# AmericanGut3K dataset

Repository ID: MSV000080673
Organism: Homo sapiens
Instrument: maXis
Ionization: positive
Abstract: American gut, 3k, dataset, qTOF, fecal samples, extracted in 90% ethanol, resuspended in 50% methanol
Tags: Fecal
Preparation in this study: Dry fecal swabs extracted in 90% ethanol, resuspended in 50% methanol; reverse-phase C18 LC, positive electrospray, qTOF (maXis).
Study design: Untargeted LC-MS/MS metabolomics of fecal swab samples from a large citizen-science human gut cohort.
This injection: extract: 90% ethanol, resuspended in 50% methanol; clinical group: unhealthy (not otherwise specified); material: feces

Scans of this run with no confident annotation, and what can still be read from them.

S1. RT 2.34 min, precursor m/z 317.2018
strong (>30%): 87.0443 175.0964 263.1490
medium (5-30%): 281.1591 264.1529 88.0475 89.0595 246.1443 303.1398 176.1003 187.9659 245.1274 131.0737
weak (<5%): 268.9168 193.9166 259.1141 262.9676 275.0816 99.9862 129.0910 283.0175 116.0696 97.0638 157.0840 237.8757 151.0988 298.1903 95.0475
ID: Fragments with one fitting formula: 89.0595 C4H9O2+, 87.0443 C4H7O2+. No confident formula. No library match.

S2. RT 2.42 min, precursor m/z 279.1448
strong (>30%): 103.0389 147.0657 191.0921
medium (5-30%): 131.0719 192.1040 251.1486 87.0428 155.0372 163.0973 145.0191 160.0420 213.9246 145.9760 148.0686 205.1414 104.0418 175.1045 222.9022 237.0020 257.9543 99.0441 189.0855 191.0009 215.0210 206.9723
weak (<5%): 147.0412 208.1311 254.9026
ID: Tentative composition C12H23O7+. A better scan would help confirm this. Confidence 0.80.
Annotated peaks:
  251.1486: C11H23O6+ (CO lost)
  191.0921: C8H15O5+ (C4H8O2 lost)
  147.0657: C6H11O4+
  103.0389: C4H7O3+
  99.0441: C5H7O2+
  87.0428: C4H7O2+

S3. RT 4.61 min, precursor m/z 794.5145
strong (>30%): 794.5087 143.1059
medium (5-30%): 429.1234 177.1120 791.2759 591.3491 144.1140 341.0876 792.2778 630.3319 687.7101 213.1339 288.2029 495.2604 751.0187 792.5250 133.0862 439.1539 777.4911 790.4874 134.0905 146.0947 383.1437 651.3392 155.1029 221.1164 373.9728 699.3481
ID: No confident formula. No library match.

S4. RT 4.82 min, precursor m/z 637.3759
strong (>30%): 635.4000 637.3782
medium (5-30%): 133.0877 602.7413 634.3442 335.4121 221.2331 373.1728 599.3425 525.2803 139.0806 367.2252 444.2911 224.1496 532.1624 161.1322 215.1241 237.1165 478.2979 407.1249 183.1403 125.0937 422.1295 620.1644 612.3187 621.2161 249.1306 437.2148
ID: Fragments with one fitting formula: 161.1322 C12H17+. No confident formula. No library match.

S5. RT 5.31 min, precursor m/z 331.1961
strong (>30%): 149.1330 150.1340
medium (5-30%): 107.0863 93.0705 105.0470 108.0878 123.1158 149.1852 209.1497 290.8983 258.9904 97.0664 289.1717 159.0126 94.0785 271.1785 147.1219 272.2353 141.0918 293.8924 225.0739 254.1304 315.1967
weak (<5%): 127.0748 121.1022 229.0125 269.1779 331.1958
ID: Tentative composition C17H31O4S+. A better scan would help confirm this. Confidence 0.71.
Annotated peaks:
  331.1958: C17H31O4S+ (precursor)
  149.1330: C11H17+
  127.0748: C7H11O2+
  123.1158: C9H15+
  107.0863: C8H11+
  93.0705: C7H9+

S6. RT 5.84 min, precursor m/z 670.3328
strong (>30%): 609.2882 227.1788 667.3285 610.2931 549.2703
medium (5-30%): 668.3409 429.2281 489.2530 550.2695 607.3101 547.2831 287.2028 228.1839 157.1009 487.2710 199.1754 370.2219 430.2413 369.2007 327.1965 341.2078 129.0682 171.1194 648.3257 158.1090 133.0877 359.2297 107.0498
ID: Fragments with one fitting formula: 157.1009 C12H13+, 107.0498 C7H7O+. No confident formula. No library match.

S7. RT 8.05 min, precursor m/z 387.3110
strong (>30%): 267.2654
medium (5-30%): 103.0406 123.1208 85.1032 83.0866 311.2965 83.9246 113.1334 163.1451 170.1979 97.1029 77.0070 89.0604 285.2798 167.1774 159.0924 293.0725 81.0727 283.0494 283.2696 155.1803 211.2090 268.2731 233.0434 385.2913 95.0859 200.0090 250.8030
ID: Tentative composition C22H43O5+. A better scan would help confirm this. Some main peaks are unassigned, so the spectrum may be mixed.

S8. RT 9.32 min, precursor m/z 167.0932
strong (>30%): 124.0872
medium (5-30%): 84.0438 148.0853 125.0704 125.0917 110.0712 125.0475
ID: Tentative composition C7H11N4O+. A better scan would help confirm this. Confidence 0.83.
Annotated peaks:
  125.0704: C6H9N2O+ (CH2N2 lost)
  124.0872: C6H10N3+ (HNCO lost)
  110.0712: C5H8N3+ (C2H3NO lost)
  84.0438: C4H6NO+ (C3H5N3 lost)
Chance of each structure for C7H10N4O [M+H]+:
  (2,6-dimethylpyrimidin-4-yl)urea, Cc1cc(NC(N)=O)nc(C)n1, p=0.18
  none of these, p=0.82
